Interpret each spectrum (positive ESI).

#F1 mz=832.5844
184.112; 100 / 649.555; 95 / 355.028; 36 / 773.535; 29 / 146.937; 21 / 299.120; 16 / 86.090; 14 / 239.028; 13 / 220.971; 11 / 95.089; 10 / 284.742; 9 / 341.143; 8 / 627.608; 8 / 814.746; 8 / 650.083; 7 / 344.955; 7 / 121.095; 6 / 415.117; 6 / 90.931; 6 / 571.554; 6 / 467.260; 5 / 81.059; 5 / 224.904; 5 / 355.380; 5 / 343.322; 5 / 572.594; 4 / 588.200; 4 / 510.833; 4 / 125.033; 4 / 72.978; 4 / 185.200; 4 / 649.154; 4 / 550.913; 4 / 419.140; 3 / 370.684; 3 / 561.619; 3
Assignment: Likely the lipid PC 40:7 (C48H82NO8P, [M+H]+). This scan alone may not settle the call. Eluted at 47.3 min.
Peaks:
- m/z 184.112 C13H14N+
- m/z 220.971 C5H4NO7P+•
- m/z 627.608 C43H79O2+
- m/z 649.555 C44H73O3+
- m/z 773.535 C45H76NO7P+•

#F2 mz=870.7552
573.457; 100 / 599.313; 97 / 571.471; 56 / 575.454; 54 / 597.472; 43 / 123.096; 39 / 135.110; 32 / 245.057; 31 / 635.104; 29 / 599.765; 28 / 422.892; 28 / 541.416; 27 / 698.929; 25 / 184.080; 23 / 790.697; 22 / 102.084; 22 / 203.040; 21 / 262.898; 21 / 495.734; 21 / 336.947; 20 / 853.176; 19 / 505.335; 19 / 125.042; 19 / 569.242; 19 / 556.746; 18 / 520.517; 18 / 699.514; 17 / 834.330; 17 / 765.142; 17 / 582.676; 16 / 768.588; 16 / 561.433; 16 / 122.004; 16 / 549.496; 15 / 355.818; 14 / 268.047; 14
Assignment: Ion formula probably C55H100NO6+. Some main peaks are unassigned, so the spectrum may be mixed. Eluted at 47.3 min.

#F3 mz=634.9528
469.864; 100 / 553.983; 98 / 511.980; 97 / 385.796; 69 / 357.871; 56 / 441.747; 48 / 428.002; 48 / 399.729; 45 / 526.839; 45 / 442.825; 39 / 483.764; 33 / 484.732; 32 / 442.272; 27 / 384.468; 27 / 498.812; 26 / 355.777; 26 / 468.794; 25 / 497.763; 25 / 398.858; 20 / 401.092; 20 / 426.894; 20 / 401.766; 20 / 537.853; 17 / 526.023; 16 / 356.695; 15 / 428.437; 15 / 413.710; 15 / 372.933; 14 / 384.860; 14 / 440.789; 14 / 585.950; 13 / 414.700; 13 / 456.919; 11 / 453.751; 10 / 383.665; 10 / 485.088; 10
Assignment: Likely inorganic or metal-containing ion. Eluted at 47.3 min.

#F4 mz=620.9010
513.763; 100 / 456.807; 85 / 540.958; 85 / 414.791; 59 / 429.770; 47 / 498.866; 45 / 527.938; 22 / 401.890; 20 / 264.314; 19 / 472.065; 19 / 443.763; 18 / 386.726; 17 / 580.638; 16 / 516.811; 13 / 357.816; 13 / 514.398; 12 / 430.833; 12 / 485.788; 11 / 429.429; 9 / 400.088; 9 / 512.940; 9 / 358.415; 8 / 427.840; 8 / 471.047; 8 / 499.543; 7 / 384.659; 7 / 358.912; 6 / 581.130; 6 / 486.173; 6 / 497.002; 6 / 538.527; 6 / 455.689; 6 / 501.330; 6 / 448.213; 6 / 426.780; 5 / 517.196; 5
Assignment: Likely inorganic or metal-containing ion. Eluted at 47.3 min.

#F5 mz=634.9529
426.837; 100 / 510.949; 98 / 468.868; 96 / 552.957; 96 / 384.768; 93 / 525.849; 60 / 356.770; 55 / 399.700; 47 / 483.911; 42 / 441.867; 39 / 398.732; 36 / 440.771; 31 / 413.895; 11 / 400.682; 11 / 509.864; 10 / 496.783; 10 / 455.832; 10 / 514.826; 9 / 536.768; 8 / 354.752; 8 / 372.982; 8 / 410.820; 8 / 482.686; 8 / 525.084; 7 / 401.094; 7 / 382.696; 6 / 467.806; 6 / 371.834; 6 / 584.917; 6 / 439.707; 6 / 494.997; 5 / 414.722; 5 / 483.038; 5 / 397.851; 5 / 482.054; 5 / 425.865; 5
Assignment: Likely inorganic or metal-containing ion. Eluted at 47.3 min.

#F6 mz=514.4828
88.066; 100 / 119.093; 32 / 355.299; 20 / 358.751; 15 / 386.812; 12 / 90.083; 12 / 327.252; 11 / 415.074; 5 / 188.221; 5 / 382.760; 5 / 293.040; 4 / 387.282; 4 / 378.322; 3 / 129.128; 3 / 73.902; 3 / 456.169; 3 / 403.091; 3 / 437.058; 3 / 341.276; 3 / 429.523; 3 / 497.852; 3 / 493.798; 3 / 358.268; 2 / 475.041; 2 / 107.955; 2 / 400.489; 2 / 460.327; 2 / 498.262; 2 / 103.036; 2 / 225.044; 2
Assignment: Ion formula probably C31H64NO4+. This scan alone may not settle the call. Some main peaks are unassigned, so the spectrum may be mixed. Eluted at 47.3 min.

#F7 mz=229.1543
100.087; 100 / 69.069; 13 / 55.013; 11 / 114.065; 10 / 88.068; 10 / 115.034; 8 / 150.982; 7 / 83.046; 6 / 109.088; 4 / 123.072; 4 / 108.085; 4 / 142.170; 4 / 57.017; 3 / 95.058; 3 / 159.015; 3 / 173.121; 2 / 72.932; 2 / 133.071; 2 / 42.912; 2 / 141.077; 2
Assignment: Ion formula probably C11H21N2O3+. This scan alone may not settle the call. Eluted at 47.3 min.
Peaks:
- m/z 69.069 C5H9+

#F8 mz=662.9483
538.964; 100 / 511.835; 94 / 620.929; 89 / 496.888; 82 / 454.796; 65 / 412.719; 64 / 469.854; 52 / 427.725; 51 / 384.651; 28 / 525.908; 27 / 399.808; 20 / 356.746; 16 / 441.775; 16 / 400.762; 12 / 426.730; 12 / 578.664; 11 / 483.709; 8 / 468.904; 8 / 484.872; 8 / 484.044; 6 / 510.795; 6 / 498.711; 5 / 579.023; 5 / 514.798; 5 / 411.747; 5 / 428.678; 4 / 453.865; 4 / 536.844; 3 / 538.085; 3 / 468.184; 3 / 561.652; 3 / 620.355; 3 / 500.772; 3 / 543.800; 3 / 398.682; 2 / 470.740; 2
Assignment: Likely inorganic or metal-containing ion. Eluted at 47.3 min.

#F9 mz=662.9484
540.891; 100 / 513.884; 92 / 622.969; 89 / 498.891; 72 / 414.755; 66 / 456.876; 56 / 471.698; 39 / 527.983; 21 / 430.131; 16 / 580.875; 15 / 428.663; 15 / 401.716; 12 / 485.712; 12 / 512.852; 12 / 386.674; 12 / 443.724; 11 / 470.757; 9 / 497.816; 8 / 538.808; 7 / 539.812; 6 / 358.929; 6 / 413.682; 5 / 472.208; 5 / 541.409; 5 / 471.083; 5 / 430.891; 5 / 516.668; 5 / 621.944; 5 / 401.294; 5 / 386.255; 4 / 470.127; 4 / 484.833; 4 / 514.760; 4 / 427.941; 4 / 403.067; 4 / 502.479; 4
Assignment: Likely inorganic or metal-containing ion. Eluted at 47.3 min.

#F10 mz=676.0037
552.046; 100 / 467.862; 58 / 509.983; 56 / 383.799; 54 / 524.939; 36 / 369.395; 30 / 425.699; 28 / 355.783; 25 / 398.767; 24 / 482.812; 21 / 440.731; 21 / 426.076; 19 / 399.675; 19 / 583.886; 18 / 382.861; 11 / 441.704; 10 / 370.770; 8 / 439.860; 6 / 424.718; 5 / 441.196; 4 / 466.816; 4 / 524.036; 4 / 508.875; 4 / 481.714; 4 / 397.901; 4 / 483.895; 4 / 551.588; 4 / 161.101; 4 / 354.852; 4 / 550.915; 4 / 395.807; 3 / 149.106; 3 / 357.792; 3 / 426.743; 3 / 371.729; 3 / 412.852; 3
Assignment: Likely inorganic or metal-containing ion. Eluted at 47.3 min.

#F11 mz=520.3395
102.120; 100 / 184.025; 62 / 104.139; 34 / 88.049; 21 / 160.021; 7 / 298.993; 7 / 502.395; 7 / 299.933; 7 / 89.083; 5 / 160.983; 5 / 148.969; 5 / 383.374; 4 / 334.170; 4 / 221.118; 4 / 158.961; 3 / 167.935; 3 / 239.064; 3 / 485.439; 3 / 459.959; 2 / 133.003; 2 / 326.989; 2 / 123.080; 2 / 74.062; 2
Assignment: Ion formula probably C26H51NO7P+. This scan alone may not settle the call. Some main peaks are unassigned, so the spectrum may be mixed. Eluted at 47.3 min.

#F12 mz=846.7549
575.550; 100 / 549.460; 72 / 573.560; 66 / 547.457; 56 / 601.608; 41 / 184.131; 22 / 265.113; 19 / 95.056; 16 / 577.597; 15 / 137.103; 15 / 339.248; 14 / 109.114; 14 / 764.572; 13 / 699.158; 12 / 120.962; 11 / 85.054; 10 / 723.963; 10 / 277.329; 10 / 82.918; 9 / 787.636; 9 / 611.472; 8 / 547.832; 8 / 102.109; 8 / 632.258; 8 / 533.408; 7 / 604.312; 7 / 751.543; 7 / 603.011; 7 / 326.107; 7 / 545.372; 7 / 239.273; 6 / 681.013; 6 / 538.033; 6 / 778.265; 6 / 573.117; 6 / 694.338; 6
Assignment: Ion formula probably C53H100NO6+. Eluted at 47.3 min.

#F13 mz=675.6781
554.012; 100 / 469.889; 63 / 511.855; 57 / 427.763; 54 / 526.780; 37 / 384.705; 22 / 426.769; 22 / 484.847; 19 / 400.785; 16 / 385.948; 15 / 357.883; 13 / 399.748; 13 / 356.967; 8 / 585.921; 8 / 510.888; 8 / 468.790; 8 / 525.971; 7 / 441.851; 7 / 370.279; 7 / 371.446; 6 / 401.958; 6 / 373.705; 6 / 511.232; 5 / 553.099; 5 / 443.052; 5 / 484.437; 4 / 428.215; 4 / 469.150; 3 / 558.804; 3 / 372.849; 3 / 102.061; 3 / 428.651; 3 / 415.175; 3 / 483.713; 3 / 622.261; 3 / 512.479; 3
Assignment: Likely inorganic or metal-containing ion. Eluted at 47.3 min.

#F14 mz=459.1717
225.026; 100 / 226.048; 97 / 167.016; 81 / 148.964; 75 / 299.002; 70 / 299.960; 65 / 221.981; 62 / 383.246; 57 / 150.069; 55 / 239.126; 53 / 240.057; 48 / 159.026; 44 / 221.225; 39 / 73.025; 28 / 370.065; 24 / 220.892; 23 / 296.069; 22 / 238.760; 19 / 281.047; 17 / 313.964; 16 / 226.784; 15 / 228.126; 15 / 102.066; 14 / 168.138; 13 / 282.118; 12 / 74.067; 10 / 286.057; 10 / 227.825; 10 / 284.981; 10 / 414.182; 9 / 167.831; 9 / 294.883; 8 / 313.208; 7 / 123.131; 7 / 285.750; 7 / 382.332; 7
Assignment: No annotation. Eluted at 47.3 min.

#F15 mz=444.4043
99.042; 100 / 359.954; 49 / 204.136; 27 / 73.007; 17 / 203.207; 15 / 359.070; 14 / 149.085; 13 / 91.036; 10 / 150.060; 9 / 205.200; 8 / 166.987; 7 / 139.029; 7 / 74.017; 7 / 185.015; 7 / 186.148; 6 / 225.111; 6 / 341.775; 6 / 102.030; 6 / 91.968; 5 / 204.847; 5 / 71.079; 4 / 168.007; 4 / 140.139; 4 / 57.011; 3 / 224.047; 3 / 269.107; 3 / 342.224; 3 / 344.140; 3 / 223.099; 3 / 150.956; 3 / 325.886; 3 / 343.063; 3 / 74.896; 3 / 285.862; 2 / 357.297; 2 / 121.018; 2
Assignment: Ion formula C26H54NO4+; adduct and structure open. This scan alone may not settle the call. Some main peaks are unassigned, so the spectrum may be mixed. Eluted at 47.4 min.

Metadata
Source: Homo sapiens
MS platform: Orbitrap Eclipse
Method: MS/MS in quadrupole linear ion trap
Material: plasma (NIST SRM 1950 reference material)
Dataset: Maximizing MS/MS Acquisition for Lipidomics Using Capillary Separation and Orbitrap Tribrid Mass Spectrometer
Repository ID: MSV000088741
